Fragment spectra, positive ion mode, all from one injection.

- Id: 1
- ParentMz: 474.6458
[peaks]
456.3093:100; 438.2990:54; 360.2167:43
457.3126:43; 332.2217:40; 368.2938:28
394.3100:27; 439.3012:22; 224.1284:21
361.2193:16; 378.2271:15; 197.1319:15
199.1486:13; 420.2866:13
Formula: undetermined. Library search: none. RT 10.8 min.

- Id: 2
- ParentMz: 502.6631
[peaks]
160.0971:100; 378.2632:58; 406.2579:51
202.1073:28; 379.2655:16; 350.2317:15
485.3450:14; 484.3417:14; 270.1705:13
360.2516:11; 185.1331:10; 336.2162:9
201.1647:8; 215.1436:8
Formula: undetermined. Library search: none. RT 11.1 min.

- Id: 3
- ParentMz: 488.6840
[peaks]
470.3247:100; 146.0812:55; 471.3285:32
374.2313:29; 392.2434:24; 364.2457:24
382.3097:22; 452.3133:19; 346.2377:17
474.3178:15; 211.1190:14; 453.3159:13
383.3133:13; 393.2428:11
Small ions: 146.0812 C6H12NO3+. Formula: undetermined. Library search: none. RT 10.9 min.

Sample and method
Sample origin: Sorangium cellulosum
Instrument: maXis 4G
Extract: culture extract
Method: SPL-MS2
Strain: So ceGT47
Medium: H medium
Dataset: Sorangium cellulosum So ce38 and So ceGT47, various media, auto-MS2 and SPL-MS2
